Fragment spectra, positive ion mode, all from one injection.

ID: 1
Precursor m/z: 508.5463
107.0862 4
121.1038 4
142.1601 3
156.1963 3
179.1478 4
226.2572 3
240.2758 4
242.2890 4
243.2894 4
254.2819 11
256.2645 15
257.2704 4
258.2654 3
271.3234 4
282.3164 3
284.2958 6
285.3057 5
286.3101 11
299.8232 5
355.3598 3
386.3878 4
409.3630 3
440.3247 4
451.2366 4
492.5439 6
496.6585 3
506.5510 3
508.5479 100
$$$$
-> Tentative composition C34H70NO+. A better scan would help confirm this. Retention time: 10.2 min.

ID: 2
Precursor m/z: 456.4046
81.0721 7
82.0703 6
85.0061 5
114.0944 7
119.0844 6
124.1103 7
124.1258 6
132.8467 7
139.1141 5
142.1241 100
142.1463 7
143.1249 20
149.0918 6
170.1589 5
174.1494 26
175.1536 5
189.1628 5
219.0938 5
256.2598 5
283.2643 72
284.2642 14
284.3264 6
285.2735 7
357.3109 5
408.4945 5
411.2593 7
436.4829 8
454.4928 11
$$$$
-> Composition C27H54NO4+; not identified further. Retention time: 10.3 min.

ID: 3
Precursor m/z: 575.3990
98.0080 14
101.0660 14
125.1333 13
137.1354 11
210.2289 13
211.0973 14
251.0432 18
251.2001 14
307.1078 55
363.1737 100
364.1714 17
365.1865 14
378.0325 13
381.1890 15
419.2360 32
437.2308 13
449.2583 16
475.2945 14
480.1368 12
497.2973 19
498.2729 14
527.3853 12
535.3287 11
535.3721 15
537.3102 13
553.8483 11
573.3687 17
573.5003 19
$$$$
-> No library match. No confident formula. Low-mass fragments fit 125.1333 C9H17+. Retention time: 10.4 min.

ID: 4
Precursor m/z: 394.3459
82.0666 3
83.0854 4 C6H11+
121.8903 4
123.0407 3
134.0973 41 C9H12N+
135.1014 4
139.9993 4
170.1873 4
171.1039 3
176.9303 4
195.1168 3 C15H15+
210.1250 3
213.8876 2
252.1775 2
283.2312 2
292.0435 4
321.2578 4 C24H33+
322.2524 12 C23H32N+
323.2647 13
324.2603 4
335.2196 3
355.2545 3
359.2333 3
362.0570 3
363.1661 4
392.2589 3
392.3810 4
394.3464 100 C28H44N+ precursor
$$$$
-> Likely formula C28H43N ([M+H]+, ion C28H44N+). Class: Benzene and substituted derivatives. (p = 0.74). Retention time: 10.5 min.
Ranked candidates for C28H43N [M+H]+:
  DODPA, CC(C)(C)CC(C)(C)c1ccc(Nc2ccc(C(C)(C)CC(C)(C)C)cc2)cc1: 0.30
  CCC(C)CC(C)(C)c1ccc(Nc2ccc(C(C)(C)CC(C)(C)C)cc2)cc1: 0.09
  not listed: 0.61

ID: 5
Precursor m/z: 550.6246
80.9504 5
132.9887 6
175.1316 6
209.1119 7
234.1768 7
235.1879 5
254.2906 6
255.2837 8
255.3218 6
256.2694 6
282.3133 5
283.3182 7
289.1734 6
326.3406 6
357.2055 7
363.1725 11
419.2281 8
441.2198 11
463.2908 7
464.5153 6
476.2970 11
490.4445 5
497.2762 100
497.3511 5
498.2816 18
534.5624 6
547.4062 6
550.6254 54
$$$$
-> Tentative composition C38H80N+. A better scan would help confirm this. Some main peaks are unassigned, so the spectrum may be mixed. Retention time: 10.5 min.

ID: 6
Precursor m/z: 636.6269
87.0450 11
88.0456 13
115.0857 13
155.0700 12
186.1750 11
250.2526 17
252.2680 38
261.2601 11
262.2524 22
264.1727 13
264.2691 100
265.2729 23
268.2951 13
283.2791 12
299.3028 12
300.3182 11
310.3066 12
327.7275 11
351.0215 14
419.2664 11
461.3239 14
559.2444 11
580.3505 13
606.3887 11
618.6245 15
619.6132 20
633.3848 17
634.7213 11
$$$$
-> Probably Cer 41:1;O2, C41H81NO3, as [M+H]+. Some main peaks are unassigned, so the spectrum may be mixed. Retention time: 10.6 min.

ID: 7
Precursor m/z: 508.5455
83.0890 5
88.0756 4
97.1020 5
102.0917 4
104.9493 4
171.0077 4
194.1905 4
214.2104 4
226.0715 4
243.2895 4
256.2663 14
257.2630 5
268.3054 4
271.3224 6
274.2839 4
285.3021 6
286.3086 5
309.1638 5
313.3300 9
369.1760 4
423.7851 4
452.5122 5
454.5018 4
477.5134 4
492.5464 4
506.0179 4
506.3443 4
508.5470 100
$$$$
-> Tentative composition C34H70NO+. Retention time: 10.7 min.

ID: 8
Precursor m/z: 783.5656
87.0472 11
102.0769 9
103.0784 10
115.0788 10
117.0887 10
146.9862 24
166.0699 9 C5H12NO5+
184.0760 100 C12H10NO+
185.0738 9
203.1247 12
255.1477 9
323.3355 12
352.8914 11
417.2518 9
502.3813 9
599.6355 9
600.5076 15
601.5306 11
609.3367 10
620.5560 9
645.5325 19
661.6004 10
661.6413 9
689.6448 10
723.4888 18
738.6312 11
779.5365 12
783.5765 11
$$$$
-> Tentative composition C43H80N2O8P+. (p = 0.54). Retention time: 11.0 min.

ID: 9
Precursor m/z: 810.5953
87.0446 10 C4H7O2+
101.0719 9
117.9547 13
141.1258 9
146.9789 24
184.0727 100 C5H15NO4P+
185.0758 9
200.1271 12 C10H18NO3+
203.1240 11
222.8759 9
258.1565 12
377.2557 9
475.2833 9 C24H44O7P+
526.3582 12
625.5175 10
626.5395 13
629.5397 10
636.0001 9
645.5455 12 C41H73O5+
711.6333 10
749.5098 15
751.5241 14 C43H76O8P+
752.5181 10 C42H75NO8P+
753.5197 10
753.5966 10
794.6724 9
808.5768 20
810.5873 13
$$$$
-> Tentatively the lipid PC 38:4 (C46H84NO8P, [M+H]+). A better scan would help confirm this. (p = 0.60). Retention time: 11.2 min.

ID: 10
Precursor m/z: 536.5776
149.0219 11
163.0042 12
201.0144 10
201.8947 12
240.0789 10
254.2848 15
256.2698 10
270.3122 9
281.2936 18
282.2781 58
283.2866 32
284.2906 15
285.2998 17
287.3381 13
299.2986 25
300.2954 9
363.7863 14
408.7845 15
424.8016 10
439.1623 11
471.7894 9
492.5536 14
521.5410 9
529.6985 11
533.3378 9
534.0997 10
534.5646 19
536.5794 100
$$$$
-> Tentative composition C36H74NO+. Retention time: 11.3 min.

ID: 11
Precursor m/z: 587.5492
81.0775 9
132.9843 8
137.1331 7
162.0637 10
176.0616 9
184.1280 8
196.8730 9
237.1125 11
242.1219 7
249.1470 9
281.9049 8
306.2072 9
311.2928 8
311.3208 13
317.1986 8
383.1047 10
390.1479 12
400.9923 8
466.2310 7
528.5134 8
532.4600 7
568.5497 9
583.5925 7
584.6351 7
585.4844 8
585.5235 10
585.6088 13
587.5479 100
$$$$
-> Tentative composition C36H72N2NaO2+. Another ion of the same compound would help confirm this. Retention time: 11.4 min.

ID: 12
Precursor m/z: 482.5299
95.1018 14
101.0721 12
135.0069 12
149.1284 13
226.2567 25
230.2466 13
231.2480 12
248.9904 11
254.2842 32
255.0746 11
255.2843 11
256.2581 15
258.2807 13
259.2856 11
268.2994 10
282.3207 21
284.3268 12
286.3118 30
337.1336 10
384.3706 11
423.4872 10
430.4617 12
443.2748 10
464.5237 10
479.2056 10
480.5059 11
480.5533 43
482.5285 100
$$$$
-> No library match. No confident formula. Low-mass fragments fit 101.0721 C4H9N2O+. Retention time: 11.5 min.

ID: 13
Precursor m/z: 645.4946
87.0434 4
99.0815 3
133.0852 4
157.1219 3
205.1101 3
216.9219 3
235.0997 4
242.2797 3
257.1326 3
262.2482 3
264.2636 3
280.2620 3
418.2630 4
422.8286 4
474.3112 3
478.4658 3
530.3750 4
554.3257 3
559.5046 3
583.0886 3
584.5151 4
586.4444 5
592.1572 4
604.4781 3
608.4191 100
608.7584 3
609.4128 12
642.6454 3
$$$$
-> Tentative composition C35H70N2O6P+. A better scan would help confirm this. Some main peaks are unassigned, so the spectrum may be mixed. Retention time: 11.8 min.

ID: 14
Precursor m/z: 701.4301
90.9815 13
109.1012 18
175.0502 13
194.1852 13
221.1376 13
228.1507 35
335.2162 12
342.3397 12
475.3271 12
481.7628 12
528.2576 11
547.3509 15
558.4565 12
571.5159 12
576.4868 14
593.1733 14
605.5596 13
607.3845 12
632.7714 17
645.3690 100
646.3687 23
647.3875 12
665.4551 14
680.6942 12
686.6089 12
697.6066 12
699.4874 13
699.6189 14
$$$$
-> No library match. No confident formula. Neutral losses: HCl to 665.4551, C4H8 to 645.3690. Low-mass fragments fit 109.1012 C8H13+. Retention time: 11.9 min.

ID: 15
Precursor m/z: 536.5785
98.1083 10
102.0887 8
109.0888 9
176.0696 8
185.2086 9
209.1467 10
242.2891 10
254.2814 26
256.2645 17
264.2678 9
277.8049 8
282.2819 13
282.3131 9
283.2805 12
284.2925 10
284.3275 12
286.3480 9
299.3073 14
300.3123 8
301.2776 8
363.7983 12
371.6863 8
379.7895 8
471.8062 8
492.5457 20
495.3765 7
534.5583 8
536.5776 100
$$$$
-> Tentative composition C36H74NO+. A better scan would help confirm this. Retention time: 12.0 min.

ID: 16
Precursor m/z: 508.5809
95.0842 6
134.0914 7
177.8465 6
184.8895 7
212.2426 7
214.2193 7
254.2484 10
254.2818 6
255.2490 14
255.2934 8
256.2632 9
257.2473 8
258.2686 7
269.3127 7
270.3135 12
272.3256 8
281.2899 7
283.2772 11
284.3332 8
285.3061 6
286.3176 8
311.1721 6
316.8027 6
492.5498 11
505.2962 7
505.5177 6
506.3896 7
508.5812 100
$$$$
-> Tentative composition C35H74N+. A better scan would help confirm this. Retention time: 12.3 min.

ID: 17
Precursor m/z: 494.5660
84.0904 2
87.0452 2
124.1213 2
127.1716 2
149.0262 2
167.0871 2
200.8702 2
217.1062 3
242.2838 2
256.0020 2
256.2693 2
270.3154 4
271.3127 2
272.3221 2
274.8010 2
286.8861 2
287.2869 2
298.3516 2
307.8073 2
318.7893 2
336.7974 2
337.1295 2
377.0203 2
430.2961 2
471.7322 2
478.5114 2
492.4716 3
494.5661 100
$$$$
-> Tentative composition C34H72N+. Retention time: 12.3 min.

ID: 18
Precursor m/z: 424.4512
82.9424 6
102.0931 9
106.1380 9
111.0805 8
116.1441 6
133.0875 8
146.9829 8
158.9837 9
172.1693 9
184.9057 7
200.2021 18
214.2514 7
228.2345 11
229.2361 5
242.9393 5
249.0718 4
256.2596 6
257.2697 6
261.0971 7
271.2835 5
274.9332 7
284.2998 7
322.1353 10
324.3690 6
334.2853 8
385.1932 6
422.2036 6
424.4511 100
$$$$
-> Tentative composition C28H58NO+. Retention time: 12.4 min.

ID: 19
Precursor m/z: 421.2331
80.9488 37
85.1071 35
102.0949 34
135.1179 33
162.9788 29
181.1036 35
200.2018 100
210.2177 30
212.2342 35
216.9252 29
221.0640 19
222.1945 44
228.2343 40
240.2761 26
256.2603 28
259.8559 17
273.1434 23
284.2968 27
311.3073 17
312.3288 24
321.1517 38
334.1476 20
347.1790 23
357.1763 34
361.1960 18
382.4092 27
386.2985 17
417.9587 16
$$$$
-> Tentative composition C18H39NaO7P+. A better scan would help confirm this. Some main peaks are unassigned, so the spectrum may be mixed. Retention time: 12.5 min.

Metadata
Species named by the depositors: Homo sapiens
Instrument: maXis
Preparation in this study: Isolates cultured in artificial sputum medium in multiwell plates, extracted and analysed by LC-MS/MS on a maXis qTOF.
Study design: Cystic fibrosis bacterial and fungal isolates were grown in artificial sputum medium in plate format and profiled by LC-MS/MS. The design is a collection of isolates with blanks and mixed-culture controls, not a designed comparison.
Medium: artificial sputum medium
Material: culture
Title: CF Strains ASM Media
